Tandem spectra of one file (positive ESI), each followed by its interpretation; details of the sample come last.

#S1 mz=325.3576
strong (>30%): 55.0537 [C4H7+] 57.0695 [C4H9+] 74.0970 [C4H12N+] 101.1068 [C5H13N2+] 130.1587 [C8H20N+ loss of C13H25N] 325.3576 [C21H45N2+ precursor]
medium (5-30%): 69.0694 [C5H9+] 72.0669 108.0918 131.1626 141.1399 154.0764 157.1716 165.8715 171.1173 181.0664 185.0933 209.0953 235.1447 246.8728 269.2957 [C17H37N2+ loss of C4H8] 270.2968
Ion C21H45N2+, likely [M+H]+ of C21H44N2; structure open. (p = 0.80). Retention time: 3.9 min.

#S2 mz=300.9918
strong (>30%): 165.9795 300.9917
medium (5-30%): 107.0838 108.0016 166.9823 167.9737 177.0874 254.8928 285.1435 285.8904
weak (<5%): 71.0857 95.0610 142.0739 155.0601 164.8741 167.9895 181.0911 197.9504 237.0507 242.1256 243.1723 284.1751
Composition C14H9N2S3+; not identified further. A better scan would help confirm this. Retention time: 3.9 min.

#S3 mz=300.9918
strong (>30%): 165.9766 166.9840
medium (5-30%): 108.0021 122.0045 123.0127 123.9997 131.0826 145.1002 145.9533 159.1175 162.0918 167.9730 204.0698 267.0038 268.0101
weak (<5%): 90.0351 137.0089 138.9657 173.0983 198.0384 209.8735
Composition C14H9N2S3+; not identified further. A better scan would help confirm this. Retention time: 3.9 min.

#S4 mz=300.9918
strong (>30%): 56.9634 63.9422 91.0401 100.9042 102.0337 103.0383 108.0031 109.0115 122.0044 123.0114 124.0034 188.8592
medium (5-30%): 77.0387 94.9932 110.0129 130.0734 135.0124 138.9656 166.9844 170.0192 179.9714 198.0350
Composition C14H9N2S3+; not identified further. A better scan would help confirm this. Retention time: 3.9 min.

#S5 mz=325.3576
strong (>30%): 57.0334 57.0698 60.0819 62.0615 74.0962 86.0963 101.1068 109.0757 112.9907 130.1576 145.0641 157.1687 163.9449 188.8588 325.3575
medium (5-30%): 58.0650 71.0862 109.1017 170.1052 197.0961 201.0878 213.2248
Composition C21H45N2+; not identified further. A better scan would help confirm this. Retention time: 3.9 min.

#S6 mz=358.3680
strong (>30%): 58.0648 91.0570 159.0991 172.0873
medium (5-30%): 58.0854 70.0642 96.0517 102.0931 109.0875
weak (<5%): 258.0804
Best ion formula, uncertain: C22H48NO2+. Retention time: 3.9 min.

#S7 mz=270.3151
strong (>30%): 57.0700 [C4H9+] 71.0852 [C5H11+ loss of C13H29N]
medium (5-30%): 72.0867 85.0999 270.3142 [C18H40N+ precursor]
weak (<5%): 55.0548 58.0725 86.1034 100.0742 169.1017 209.9905 255.1743
Composition C18H40N+; not identified further. A better scan would help confirm this. (p = 0.94). Retention time: 3.9 min.

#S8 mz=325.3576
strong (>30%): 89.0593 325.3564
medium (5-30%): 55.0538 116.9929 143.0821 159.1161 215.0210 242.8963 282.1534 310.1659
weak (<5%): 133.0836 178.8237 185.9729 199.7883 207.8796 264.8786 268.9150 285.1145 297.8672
Composition C21H45N2+; not identified further. A better scan would help confirm this. Retention time: 3.9 min.

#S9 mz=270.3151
strong (>30%): 57.0703 [C4H9+] 71.0855 [C5H11+ loss of C13H29N]
medium (5-30%): 72.0888 85.1007 [C6H13+ loss of C12H27N] 124.0809 133.1003 141.1078 188.1217 192.9278 227.1407 270.3161 [C18H40N+ precursor]
weak (<5%): 92.0511 118.0904 203.1092 218.9640
Best ion formula, uncertain: C18H40N+. A better scan would help confirm this. (p = 0.84). Retention time: 4.0 min.

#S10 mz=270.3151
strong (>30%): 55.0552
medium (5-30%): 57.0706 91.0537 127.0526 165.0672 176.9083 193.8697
Best ion formula, uncertain: C18H40N+. Retention time: 4.0 min.

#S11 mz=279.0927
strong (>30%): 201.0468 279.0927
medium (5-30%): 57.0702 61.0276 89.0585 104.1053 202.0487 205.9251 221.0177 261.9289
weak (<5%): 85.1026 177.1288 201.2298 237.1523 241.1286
Tentatively Triphenylphosphine oxide, O=P(c1ccccc1)(c1ccccc1)c1ccccc1 or a related isomer (C18H15OP, [M+H]+). Retention time: 4.0 min.

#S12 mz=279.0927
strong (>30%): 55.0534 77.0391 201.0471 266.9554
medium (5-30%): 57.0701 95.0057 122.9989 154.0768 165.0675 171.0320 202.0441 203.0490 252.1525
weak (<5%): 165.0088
Best structure, with high confidence: Triphenylphosphine oxide, O=P(c1ccccc1)(c1ccccc1)c1ccccc1 (C18H15OP, [M+H]+). Retention time: 4.0 min.

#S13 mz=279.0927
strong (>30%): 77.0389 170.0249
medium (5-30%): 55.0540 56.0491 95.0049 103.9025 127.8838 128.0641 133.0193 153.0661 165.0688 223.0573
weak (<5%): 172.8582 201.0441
Composition C18H16OP+; not identified further. Retention time: 4.0 min.

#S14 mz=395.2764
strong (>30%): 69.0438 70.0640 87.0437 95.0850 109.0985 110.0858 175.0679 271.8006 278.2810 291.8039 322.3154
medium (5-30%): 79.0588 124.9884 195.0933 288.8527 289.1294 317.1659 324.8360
Small ions: 95.0850 C7H11+, 87.0437 C4H7O2+, 69.0438 C3H5N2+. Formula: undetermined. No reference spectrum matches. Retention time: 4.0 min.

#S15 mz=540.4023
strong (>30%): 104.1060 [C5H14NO+] 540.4004 [C27H59NO7P+ precursor]
medium (5-30%): 86.0955 [C5H12N+] 186.0771 322.1720 482.1169 522.3939 [C27H57NO6P+ loss of H2O]
weak (<5%): 105.1100 222.1406 341.3049 [C21H41O3+ loss of C6H18NO4P] 371.2276 479.1519 497.0965 525.1852
Best ion formula, uncertain: C27H59NO7P+. (p = 0.76). Retention time: 4.0 min.
Possible structures (probability): CCCCCCCCCCCCCCCCCCOCC(COOP(=O)([O-])OCC[N+](C)(C)C)OC as [M+H]+ (26%); CCCCCCCCCCCCCCCCCCOCC(COOP(=O)(O)OCC[N+](C)(C)C)OC as [M]+ (14%); not listed (60%)

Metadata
Organism: Tunicata
MS platform: 6545 Q-TOF LC/MS
Preparation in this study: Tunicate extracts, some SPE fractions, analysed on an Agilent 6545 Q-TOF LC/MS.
Method: Agilent 6545 Q-TOF LC/MS
Material: tunicate
Data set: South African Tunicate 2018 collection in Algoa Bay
